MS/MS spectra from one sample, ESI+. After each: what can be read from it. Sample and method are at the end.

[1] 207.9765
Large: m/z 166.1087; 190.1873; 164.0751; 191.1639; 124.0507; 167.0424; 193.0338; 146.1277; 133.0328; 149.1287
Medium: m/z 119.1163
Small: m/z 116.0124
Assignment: No confident match or formula. It comes off at 5000 s.

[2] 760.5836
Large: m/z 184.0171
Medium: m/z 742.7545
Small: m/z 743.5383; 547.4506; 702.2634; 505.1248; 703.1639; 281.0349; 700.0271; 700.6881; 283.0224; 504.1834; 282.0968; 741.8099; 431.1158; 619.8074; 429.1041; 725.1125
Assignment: The ion is C42H83NO8P+. This scan alone may not settle the call. It comes off at 5046 s.

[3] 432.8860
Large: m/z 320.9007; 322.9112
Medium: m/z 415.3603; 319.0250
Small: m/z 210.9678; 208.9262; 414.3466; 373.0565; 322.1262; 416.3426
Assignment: Likely inorganic or metal-containing ion. This scan alone may not settle the call. It comes off at 5037 s.

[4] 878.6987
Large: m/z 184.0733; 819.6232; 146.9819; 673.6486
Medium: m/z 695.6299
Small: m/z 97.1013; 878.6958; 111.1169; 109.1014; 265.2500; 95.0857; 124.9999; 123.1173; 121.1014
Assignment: Precursor loses C3H9N to 819.6232. Low-mass fragments fit 111.1169 C8H15+, 97.1013 C7H13+. It comes off at 4991 s.

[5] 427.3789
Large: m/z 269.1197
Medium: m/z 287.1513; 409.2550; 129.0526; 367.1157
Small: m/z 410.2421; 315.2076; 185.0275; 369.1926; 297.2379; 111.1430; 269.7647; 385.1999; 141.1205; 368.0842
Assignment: The ion is C26H51O4+. This scan alone may not settle the call. Some main peaks are unassigned, so the spectrum may be mixed. It comes off at 5026 s.

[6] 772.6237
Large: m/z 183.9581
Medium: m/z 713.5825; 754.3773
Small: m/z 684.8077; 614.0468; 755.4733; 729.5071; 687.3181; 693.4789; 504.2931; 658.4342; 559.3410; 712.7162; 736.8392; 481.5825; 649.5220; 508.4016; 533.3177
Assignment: Tentative composition C44H87NO7P+. This scan alone may not settle the call. It comes off at 5024 s.

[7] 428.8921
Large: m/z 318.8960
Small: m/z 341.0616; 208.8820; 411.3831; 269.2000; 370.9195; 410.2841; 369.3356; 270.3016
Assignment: The ion is C9H16Cl6O4P+. This scan alone may not settle the call. It comes off at 5009 s.

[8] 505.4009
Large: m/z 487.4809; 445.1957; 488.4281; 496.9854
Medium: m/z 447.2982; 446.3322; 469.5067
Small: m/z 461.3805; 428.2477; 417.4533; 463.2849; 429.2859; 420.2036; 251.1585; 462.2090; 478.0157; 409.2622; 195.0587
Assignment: Tentative composition C30H53N2O4+. This scan alone may not settle the call. Some main peaks are unassigned, so the spectrum may be mixed. It comes off at 5058 s.

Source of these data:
Organism: Homo sapiens
Acquired on: LTQ Orbitrap Velos
Strain: Calu-3
Treatment: mock infection
Time: 12 h
Material: cultured lung cells, lipid extract
Method: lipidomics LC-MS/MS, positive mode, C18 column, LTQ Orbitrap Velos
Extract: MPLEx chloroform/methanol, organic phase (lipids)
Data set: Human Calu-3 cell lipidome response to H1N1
